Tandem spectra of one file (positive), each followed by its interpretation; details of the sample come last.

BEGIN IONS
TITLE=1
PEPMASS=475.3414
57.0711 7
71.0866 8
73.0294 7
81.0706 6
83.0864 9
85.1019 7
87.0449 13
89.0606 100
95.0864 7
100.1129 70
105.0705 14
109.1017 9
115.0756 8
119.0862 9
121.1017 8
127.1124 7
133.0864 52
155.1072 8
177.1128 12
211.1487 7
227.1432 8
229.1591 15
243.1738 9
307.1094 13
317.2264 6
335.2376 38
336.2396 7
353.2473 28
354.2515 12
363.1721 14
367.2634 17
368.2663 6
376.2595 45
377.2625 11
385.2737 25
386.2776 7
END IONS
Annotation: Tentative composition C29H47O5+. Eluted at 977 s.

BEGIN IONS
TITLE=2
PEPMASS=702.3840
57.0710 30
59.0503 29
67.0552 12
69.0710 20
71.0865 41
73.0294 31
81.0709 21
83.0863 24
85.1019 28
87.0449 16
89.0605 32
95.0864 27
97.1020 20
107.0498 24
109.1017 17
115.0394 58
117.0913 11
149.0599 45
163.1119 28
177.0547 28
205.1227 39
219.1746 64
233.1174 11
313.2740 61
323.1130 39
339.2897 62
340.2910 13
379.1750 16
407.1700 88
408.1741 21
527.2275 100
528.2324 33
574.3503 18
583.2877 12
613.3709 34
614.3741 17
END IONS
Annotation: Likely formula C38H52O11 ([M+NH4]+, ion C38H56NO11+). Confidence 0.80. Eluted at 977 s.
Peak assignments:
614.3741 C35H52NO8+ (loss of C3H4O3)
574.3503 C33H50O8+•
527.2275 C29H35O9+
407.1700 C21H27O8+
379.1750 C20H27O7+
339.2897 C21H39O3+
323.1130 C16H19O7+
313.2740 C19H37O3+
233.1174 C14H17O3+
219.1746 C15H23O+
205.1227 C13H17O2+
177.0547 C10H9O3+
163.1119 C11H15O+
149.0599 C9H9O2+
117.0913 C6H13O2+
115.0394 C5H7O3+
109.1017 C8H13+
107.0498 C7H7O+
97.1020 C7H13+
95.0864 C7H11+
87.0449 C4H7O2+
85.1019 C6H13+
83.0863 C6H11+
81.0709 C6H9+
73.0294 C3H5O2+
71.0865 C5H11+
69.0710 C5H9+
67.0552 C5H7+
59.0503 C3H7O+
57.0710 C4H9+

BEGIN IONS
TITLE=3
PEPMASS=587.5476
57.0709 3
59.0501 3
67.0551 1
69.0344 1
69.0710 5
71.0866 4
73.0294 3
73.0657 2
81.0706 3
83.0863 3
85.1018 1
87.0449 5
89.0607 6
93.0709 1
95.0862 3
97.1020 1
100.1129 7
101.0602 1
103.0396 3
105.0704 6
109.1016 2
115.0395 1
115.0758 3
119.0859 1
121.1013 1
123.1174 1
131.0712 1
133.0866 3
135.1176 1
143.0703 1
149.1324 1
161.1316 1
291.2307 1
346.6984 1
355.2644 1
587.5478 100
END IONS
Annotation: Tentatively N-[2-(hexadecanoylamino)ethyl]octadecanamide, CCCCCCCCCCCCCCCCCC(=O)NCCNC(=O)CCCCCCCCCCCCCCC or a related isomer (C36H72N2O2, [M+Na]+). Another ion of the same compound would help confirm this. Confidence 0.63. Eluted at 978 s.
Peak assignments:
587.5478 C36H72N2NaO2+ (precursor)
291.2307 C17H32NaO2+
149.1324 C11H17+
135.1176 C10H15+
123.1174 C9H15+
121.1013 C9H13+
119.0859 C9H11+
115.0758 C6H11O2+
109.1016 C8H13+
105.0704 C8H9+
101.0602 C5H9O2+
100.1129 C6H14N+
97.1020 C7H13+
95.0862 C7H11+
93.0709 C7H9+
87.0449 C4H7O2+
85.1018 C6H13+
83.0863 C6H11+
81.0706 C6H9+
73.0657 C4H9O+
73.0294 C3H5O2+
71.0866 C5H11+
69.0710 C5H9+
69.0344 C4H5O+
67.0551 C5H7+
59.0501 C3H7O+
57.0709 C4H9+

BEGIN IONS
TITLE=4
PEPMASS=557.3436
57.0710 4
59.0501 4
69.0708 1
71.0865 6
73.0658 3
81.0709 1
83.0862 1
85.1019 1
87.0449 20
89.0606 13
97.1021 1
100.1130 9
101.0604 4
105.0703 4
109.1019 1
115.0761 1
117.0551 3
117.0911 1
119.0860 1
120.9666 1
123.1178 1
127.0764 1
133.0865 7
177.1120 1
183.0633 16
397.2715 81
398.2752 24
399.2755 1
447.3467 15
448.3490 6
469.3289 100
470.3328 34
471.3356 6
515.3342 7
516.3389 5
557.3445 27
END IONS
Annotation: Tentative composition C31H50NaO7+. Confidence 0.56. Eluted at 978 s.
Peak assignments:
557.3445 C31H50NaO7+ (precursor)
515.3342 C29H48NaO6+ (loss of C2H2O)
469.3289 C28H46NaO4+ (loss of C3H4O3)
397.2715 C24H38NaO3+
183.0633 C7H12NaO4+
105.0703 C8H9+
87.0449 C4H7O2+
71.0865 C5H11+
57.0710 C4H9+
Possible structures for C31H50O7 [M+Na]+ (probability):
CC(CCC(=O)O)C1CCC2C3CCC4CC(OC(=O)CCCCCC(=O)O)CCC4(C)C3CC(O)C12C (in silico): 0.07
CC(CCC(=O)O)C1CCC2C3C(O)CC4CC(OC(=O)CCCCCC(=O)O)CCC4(C)C3CCC12C (in silico): 0.04
other: 0.89

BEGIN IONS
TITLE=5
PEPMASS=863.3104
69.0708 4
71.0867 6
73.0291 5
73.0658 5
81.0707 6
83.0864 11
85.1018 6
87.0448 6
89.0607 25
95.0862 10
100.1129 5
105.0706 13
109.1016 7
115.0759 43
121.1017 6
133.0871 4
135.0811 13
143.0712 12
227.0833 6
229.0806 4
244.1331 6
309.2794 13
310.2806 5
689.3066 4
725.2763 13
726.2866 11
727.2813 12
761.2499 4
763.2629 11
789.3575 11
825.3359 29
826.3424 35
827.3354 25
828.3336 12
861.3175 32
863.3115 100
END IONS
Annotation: Neutral losses: HCl to 827.3354. Fragments with one fitting formula: 133.0871 C6H13O3+, 121.1017 C9H13+, 109.1016 C8H13+, 105.0706 C8H9+, 100.1129 C6H14N+, 95.0862 C7H11+, 89.0607 C4H9O2+, 87.0448 C4H7O2+, 85.1018 C6H13+, 83.0864 C6H11+, 81.0707 C6H9+, 73.0658 C4H9O+, 73.0291 C3H5O2+, 71.0867 C5H11+, 69.0708 C5H9+. No formula scored well. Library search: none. Eluted at 978 s.

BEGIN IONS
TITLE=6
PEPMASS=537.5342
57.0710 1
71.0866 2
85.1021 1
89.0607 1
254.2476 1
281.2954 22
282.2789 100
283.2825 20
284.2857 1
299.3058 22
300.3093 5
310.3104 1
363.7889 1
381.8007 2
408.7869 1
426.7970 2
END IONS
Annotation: Tentatively N-[2-(hexadecanoylamino)ethyl]hexadecanamide, CCCCCCCCCCCCCCCC(=O)NCCNC(=O)CCCCCCCCCCCCCCC or a related isomer (C34H68N2O2, [M+H]+). Likely class: Fatty Acyls. Confidence 0.68. Eluted at 979 s.
Peak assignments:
299.3058 C18H39N2O+
282.2789 C18H36NO+
281.2954 C18H37N2+
Possible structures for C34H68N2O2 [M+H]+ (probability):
N-[2-(hexadecanoylamino)ethyl]hexadecanamide, CCCCCCCCCCCCCCCC(=O)NCCNC(=O)CCCCCCCCCCCCCCC: 0.68
other: 0.32

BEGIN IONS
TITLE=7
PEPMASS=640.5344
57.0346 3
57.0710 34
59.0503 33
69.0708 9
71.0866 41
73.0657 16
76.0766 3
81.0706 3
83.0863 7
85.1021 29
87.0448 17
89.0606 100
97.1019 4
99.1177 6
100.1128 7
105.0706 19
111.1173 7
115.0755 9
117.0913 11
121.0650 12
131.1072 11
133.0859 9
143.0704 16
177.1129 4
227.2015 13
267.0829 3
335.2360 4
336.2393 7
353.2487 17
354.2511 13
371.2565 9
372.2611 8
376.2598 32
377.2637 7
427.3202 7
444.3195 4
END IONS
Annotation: Likely formula C34H70O9 ([M+NH4]+, ion C34H74NO9+). Likely class: Organooxygen compounds. Confidence 0.92. Eluted at 979 s.
Peak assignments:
354.2511 C16H36NO7+
336.2393 C16H34NO6+
227.2015 C14H27O2+
131.1072 C7H15O2+
121.0650 C8H9O+
117.0913 C6H13O2+
115.0755 C6H11O2+
111.1173 C8H15+
105.0706 C8H9+
99.1177 C7H15+
87.0448 C4H7O2+
85.1021 C6H13+
83.0863 C6H11+
73.0657 C4H9O+
71.0866 C5H11+
69.0708 C5H9+
59.0503 C3H7O+
57.0710 C4H9+
Possible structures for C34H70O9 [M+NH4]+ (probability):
CCCCCCCCCCCCCCCCCCOCCOCCOCCOCCOCCOCCOCCOCCO: 0.07
CCCCCCCCCCCCCOCC(C)OCC(C)OCC(C)OCC(C)OCC(C)OCCOCCOCCO: 0.05
CCCCCCCCCCCCCCOCC(C)OCC(C)OCC(C)OCC(C)OCCOCCOCCOCCO: 0.04
CCCCCCCCCCCCOCC(C)OCC(C)OCC(C)OCC(C)OCC(C)OCC(C)OCCOCCO: 0.04
other: 0.80

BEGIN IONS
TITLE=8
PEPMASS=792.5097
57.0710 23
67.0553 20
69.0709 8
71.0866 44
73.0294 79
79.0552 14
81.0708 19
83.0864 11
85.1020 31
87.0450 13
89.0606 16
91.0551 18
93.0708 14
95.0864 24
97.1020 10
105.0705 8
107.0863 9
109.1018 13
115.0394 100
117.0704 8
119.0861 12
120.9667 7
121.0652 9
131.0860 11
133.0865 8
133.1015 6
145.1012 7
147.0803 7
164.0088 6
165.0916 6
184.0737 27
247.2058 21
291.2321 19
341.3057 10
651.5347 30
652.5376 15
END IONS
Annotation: Fragments with one fitting formula: 145.1012 C11H13+, 133.1015 C10H13+, 131.0860 C10H11+, 119.0861 C9H11+, 117.0704 C9H9+, 115.0394 C5H7O3+, 109.1018 C8H13+, 107.0863 C8H11+, 105.0705 C8H9+, 97.1020 C7H13+, 95.0864 C7H11+, 93.0708 C7H9+, 91.0551 C7H7+, 89.0606 C4H9O2+, 87.0450 C4H7O2+, 85.1020 C6H13+, 83.0864 C6H11+, 81.0708 C6H9+, 79.0552 C6H7+, 73.0294 C3H5O2+, 71.0866 C5H11+, 69.0709 C5H9+, 67.0553 C5H7+, 57.0710 C4H9+. No formula scored well. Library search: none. Eluted at 979 s.

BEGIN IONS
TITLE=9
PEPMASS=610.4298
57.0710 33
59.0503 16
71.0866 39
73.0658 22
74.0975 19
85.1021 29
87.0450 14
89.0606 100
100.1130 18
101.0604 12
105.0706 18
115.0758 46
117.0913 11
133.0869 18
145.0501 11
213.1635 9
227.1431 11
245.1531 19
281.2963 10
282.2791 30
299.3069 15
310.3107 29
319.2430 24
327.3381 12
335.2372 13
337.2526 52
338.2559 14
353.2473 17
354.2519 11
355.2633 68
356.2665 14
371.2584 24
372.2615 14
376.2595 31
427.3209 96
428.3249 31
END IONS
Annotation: Fragments with one fitting formula: 133.0869 C6H13O3+, 105.0706 C8H9+, 101.0604 C5H9O2+, 100.1130 C6H14N+, 89.0606 C4H9O2+, 87.0450 C4H7O2+, 85.1021 C6H13+, 74.0975 C4H12N+, 73.0658 C4H9O+, 71.0866 C5H11+, 59.0503 C3H7O+, 57.0710 C4H9+. No formula scored well. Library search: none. Eluted at 979 s.

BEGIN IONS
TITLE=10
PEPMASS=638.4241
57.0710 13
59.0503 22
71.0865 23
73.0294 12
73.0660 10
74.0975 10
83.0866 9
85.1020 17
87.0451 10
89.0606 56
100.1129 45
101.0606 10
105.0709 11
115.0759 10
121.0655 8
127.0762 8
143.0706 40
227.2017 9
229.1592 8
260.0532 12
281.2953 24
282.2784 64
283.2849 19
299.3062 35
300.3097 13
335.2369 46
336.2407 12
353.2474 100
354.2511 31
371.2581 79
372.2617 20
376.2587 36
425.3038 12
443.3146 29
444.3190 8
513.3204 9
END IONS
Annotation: Fragments with one fitting formula: 127.0762 C7H11O2+, 121.0655 C8H9O+, 105.0709 C8H9+, 101.0606 C5H9O2+, 100.1129 C6H14N+, 89.0606 C4H9O2+, 87.0451 C4H7O2+, 85.1020 C6H13+, 83.0866 C6H11+, 74.0975 C4H12N+, 73.0660 C4H9O+, 73.0294 C3H5O2+, 71.0865 C5H11+, 59.0503 C3H7O+, 57.0710 C4H9+. No formula scored well. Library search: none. Eluted at 980 s.

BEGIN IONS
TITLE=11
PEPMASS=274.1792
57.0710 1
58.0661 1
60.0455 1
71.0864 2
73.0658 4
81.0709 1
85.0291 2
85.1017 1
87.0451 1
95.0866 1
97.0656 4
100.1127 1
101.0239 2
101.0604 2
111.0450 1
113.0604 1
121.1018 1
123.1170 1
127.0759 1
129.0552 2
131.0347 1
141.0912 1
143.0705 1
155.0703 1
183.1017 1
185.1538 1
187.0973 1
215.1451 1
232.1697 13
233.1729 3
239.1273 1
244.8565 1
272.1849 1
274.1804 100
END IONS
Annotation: Likely formula C17H23NO2 ([M+H]+, ion C17H24NO2+). A better scan would help confirm this. Confidence 0.76. Eluted at 980 s.
Peak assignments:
274.1804 C17H24NO2+ (precursor)
232.1697 C15H22NO+ (loss of C2H2O)
215.1451 C15H19O+ (loss of C2H5NO)
185.1538 C11H21O2+ (loss of C6H3N)
141.0912 C8H13O2+
127.0759 C7H11O2+
123.1170 C9H15+
121.1018 C9H13+
113.0604 C6H9O2+
111.0450 C6H7O2+
101.0604 C5H9O2+
100.1127 C6H14N+
97.0656 C6H9O+
95.0866 C7H11+
87.0451 C4H7O2+
85.1017 C6H13+
85.0291 C4H5O2+
73.0658 C4H9O+
71.0864 C5H11+
60.0455 C2H6NO+
58.0661 C3H8N+
57.0710 C4H9+

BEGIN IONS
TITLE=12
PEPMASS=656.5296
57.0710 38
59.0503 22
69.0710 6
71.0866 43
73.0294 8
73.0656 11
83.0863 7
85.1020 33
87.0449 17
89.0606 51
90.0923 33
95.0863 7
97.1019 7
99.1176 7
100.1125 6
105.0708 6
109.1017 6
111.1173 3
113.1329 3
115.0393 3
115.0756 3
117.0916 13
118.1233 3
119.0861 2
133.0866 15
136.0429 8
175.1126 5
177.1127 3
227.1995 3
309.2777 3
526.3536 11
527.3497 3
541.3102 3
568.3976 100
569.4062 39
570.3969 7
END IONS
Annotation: Tentative composition C34H74NO10+. Likely class: Organooxygen compounds. Confidence 0.80. Eluted at 981 s.
Peak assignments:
175.1126 C12H15O+
117.0916 C6H13O2+
109.1017 C8H13+
105.0708 C8H9+
99.1176 C7H15+
97.1019 C7H13+
95.0863 C7H11+
87.0449 C4H7O2+
85.1020 C6H13+
83.0863 C6H11+
73.0656 C4H9O+
73.0294 C3H5O2+
71.0866 C5H11+
69.0710 C5H9+
59.0503 C3H7O+
57.0710 C4H9+

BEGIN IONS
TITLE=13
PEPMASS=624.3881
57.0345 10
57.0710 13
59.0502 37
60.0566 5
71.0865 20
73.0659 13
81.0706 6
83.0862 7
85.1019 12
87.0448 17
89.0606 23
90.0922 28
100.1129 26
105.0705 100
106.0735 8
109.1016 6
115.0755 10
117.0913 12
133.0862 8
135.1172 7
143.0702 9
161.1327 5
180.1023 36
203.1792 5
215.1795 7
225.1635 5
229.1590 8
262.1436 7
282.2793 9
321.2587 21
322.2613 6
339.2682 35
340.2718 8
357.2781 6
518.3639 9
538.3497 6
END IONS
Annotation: Fragments with one fitting formula: 161.1327 C12H17+, 135.1172 C10H15+, 109.1016 C8H13+, 105.0705 C8H9+, 100.1129 C6H14N+, 90.0922 C4H12NO+, 89.0606 C4H9O2+, 87.0448 C4H7O2+, 85.1019 C6H13+, 83.0862 C6H11+, 81.0706 C6H9+, 73.0659 C4H9O+, 71.0865 C5H11+, 59.0502 C3H7O+, 57.0710 C4H9+, 57.0345 C3H5O+. Candidate ion formulas, none certain: C30H59NO10P+, score 0.39; C37H54NO7+, score 0.26. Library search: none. Eluted at 981 s.

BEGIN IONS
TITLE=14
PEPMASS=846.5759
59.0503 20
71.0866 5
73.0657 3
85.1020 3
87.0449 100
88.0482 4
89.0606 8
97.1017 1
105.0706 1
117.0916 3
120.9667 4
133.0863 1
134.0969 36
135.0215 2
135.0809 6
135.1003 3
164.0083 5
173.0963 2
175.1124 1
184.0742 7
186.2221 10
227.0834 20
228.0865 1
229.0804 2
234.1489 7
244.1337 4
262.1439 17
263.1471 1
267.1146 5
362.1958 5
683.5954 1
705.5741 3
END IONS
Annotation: Fragments with one fitting formula: 134.0969 C9H12N+, 89.0606 C4H9O2+, 87.0449 C4H7O2+, 59.0503 C3H7O+. No formula scored well. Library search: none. Eluted at 983 s.

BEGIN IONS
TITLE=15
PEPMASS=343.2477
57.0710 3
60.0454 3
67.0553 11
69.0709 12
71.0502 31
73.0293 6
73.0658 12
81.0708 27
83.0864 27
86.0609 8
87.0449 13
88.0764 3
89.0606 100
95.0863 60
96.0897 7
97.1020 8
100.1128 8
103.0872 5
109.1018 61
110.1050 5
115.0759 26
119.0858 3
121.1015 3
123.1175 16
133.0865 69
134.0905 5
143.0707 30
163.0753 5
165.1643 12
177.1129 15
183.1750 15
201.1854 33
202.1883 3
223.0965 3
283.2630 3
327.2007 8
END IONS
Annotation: Tentative composition C19H35O5+. Confidence 0.81. Eluted at 983 s.
Peak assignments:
201.1854 C12H25O2+
183.1750 C12H23O+
165.1643 C12H21+
163.0753 C10H11O2+
123.1175 C9H15+
115.0759 C6H11O2+
109.1018 C8H13+
97.1020 C7H13+
95.0863 C7H11+
87.0449 C4H7O2+
83.0864 C6H11+
81.0708 C6H9+
73.0658 C4H9O+
73.0293 C3H5O2+
71.0502 C4H7O+
69.0709 C5H9+
67.0553 C5H7+

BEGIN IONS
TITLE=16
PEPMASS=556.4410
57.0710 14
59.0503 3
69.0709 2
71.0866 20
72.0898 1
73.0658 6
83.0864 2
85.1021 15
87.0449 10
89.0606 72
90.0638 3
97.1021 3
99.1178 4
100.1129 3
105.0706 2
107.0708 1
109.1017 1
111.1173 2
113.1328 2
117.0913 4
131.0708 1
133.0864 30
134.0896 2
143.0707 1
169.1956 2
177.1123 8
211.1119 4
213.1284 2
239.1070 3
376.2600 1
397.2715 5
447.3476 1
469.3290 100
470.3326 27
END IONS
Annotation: Composition C28H62NO9+; not identified further. Confidence 1.00. Eluted at 983 s.
Peak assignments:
211.1119 C15H15O+
177.1123 C8H17O4+
133.0864 C6H13O3+
89.0606 C4H9O2+
87.0449 C4H7O2+
85.1021 C6H13+
73.0658 C4H9O+
71.0866 C5H11+
57.0710 C4H9+

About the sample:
Species: Fusarium fujikuroi
Acquired on: Q Exactive
Material: culture extract
Treatment: conditioned medium of R. solanacearum ΔrmyA mutant (no ralsolamycin)
Medium: high-nitrogen ICI medium (60 mM NH4NO3)
Study: Fusarium
Keywords: Co-Culture 10% ICI 100% ICI
Accession: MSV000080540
